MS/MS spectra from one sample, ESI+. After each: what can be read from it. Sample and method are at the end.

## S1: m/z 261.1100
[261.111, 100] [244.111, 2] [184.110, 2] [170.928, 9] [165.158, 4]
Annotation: Ion formula probably C13H18NaO4+. This ion alone may not settle the call. Elutes at 8.3 min.

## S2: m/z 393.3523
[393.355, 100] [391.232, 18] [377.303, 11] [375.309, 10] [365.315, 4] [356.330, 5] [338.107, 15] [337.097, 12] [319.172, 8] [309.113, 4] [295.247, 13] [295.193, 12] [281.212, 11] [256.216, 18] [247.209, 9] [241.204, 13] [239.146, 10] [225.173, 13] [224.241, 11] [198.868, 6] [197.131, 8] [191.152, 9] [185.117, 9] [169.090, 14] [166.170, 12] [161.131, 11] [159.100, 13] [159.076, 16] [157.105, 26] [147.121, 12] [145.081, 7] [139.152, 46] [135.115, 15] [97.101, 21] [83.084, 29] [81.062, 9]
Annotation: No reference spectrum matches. No formula scored well. Low-mass fragments fit 97.101 C7H13+, 83.084 C6H11+. Elutes at 8.3 min.

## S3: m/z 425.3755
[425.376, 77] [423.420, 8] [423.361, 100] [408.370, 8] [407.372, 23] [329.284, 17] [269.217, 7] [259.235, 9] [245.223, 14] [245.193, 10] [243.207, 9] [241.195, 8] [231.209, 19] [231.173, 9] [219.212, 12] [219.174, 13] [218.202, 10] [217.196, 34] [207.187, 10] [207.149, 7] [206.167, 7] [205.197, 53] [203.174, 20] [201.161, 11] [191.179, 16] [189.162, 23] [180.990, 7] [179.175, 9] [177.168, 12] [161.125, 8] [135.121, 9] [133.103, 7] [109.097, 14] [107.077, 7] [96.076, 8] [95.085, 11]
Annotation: Ion formula probably C30H49O+. Elutes at 8.3 min.

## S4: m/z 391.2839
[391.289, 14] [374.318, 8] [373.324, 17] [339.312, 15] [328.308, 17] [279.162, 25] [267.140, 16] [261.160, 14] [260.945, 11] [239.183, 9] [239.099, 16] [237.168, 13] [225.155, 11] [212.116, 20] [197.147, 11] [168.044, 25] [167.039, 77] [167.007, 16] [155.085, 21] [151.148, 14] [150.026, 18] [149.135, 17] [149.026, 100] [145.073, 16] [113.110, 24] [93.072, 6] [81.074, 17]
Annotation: C24H39O4+; most likely C24H38O4 as [M+H]+. No structure assigned. Much of the strong signal is not assigned to this ion. Elutes at 8.4 min.

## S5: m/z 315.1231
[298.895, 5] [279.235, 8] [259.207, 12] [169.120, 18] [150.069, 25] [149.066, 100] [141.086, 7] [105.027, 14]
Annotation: Ion formula probably C16H20NaO5+. This scan alone may not settle the call. Much of the strong signal is not assigned to this ion. Elutes at 8.4 min.

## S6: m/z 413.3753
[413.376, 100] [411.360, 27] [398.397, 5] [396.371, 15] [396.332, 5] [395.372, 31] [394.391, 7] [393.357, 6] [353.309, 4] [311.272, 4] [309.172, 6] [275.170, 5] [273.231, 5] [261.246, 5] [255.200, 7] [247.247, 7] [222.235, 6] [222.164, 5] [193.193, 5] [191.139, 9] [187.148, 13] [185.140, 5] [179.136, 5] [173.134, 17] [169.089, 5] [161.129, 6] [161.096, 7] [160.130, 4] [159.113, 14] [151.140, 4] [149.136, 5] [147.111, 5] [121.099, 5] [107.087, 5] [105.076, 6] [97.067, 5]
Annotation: Ion formula probably C29H49O+. Elutes at 8.5 min.

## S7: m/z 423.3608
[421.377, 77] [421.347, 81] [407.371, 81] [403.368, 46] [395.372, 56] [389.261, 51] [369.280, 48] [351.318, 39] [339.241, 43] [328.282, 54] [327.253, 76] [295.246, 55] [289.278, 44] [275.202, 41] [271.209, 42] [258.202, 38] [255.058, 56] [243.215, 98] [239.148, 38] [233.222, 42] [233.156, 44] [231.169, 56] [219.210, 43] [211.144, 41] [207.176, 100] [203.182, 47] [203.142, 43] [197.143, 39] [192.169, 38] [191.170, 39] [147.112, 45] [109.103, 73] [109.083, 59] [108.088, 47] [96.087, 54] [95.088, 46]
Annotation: Ion formula probably C30H47O+. This scan alone may not settle the call. Much of the strong signal is not assigned to this ion. Elutes at 8.5 min.

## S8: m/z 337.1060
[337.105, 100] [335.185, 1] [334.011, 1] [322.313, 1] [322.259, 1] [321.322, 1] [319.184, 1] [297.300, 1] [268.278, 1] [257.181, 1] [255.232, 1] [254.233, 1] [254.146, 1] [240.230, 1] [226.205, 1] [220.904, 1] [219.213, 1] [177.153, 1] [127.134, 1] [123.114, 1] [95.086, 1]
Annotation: The ion is C18H18NaO5+. This ion alone may not settle the call. Elutes at 8.5 min.

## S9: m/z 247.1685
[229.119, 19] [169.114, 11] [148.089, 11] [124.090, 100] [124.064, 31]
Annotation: The ion is C12H19N6+. This scan alone may not settle the call. Much of the strong signal is not assigned to this ion. Elutes at 8.5 min.

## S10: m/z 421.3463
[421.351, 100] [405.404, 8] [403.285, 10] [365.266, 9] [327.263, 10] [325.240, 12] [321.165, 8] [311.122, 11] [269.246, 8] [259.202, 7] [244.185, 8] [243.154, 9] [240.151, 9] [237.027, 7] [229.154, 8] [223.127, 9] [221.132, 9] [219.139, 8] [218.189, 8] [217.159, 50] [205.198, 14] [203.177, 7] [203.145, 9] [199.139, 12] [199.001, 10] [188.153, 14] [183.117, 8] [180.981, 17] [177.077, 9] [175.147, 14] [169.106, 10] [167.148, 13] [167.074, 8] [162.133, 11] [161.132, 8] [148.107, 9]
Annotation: Ion formula probably C30H45O+. This scan alone may not settle the call. Elutes at 8.6 min.

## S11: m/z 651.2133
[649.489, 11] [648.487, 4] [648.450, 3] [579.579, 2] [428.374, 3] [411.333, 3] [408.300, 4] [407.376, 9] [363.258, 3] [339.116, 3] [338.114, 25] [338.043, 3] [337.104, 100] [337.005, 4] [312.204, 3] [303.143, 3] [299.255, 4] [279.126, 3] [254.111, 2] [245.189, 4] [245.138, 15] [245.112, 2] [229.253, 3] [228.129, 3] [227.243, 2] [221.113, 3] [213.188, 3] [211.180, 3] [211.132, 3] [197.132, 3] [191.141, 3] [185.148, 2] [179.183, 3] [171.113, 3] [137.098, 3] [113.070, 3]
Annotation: Ion formula probably C36H36NaO10+. This scan alone may not settle the call. Estimated probability 0.88. Elutes at 8.8 min.

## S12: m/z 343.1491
[341.359, 76] [341.275, 6] [341.239, 7] [341.209, 5] [341.043, 4] [340.337, 5] [324.247, 4] [280.160, 5] [247.142, 5] [230.934, 2] [208.908, 6] [164.083, 9] [163.134, 2] [163.075, 100][C10H11O2+] [145.102, 8][C11H13+] [105.037, 18] [99.048, 9] [89.069, 6]
Annotation: Likely Di(propylene glycol) dibenzoate, CC(COCC(C)OC(=O)c1ccccc1)OC(=O)c1ccccc1 or a close isomer (C20H22O5, [M+H]+). Likely class: Benzene and substituted derivatives. This scan alone may not settle the call. Estimated probability 0.84. Elutes at 8.9 min.
Candidates for C20H22O5 [M+H]+, with the chance of each: Di(propylene glycol) dibenzoate, CC(COCC(C)OC(=O)c1ccccc1)OC(=O)c1ccccc1, p=40%; 2-(2-benzoyloxypropoxy)propyl benzoate, CC(COC(=O)c1ccccc1)OCC(C)OC(=O)c1ccccc1, p=11%; 2-(1-benzoyloxypropan-2-yloxy)propyl benzoate, CC(COC(=O)c1ccccc1)OC(C)COC(=O)c1ccccc1, p=5%; 3-(3-benzoyloxypropoxy)propyl benzoate, O=C(OCCCOCCCOC(=O)c1ccccc1)c1ccccc1, p=5%; something else, p=39%

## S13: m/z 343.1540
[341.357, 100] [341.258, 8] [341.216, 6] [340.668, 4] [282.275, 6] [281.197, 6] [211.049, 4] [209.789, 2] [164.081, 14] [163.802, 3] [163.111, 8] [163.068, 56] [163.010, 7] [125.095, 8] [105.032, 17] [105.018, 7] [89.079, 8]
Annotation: The ion is C20H23O5+. This scan alone may not settle the call. Much of the strong signal is not assigned to this ion. Elutes at 8.9 min.

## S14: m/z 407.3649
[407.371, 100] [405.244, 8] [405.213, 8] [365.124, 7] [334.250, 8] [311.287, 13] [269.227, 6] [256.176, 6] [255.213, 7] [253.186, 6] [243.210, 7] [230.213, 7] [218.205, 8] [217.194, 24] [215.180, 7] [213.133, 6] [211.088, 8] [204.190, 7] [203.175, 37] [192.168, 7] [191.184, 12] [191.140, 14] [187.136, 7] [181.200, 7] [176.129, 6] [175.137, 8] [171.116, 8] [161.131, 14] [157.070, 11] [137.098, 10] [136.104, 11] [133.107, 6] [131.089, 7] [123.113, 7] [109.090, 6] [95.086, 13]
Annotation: Ion formula probably C30H47+. This scan alone may not settle the call. Elutes at 8.9 min.

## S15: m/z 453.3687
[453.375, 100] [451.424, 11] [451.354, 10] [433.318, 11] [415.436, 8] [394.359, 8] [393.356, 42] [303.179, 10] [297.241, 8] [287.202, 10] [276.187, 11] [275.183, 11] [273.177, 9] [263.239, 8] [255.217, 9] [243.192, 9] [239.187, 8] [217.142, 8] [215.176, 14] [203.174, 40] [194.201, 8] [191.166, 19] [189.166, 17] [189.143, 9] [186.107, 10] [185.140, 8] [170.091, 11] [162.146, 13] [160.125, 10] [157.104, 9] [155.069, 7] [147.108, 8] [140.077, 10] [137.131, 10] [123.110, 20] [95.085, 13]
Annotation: Ion formula probably C31H49O2+. This scan alone may not settle the call. Elutes at 9.0 min.

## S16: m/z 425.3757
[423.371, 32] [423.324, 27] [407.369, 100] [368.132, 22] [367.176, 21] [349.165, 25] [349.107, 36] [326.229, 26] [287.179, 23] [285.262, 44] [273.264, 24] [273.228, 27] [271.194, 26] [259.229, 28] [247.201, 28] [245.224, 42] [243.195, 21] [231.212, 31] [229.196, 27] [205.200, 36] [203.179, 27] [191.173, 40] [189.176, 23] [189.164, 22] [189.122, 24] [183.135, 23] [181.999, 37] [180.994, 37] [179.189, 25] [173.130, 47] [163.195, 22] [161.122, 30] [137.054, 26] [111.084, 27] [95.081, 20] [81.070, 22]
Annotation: Ion formula probably C30H49O+. Much of the strong signal is not assigned to this ion. Elutes at 9.0 min.

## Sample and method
Source given for the study: environmental samples
Mass spectrometer: maXis
Sample: setting: semi-arid steppe facility; treatment: cadaver decomposition; material: soil swab near human cadaver; method: reverse phase C18, positive ESI, maXis II
Study: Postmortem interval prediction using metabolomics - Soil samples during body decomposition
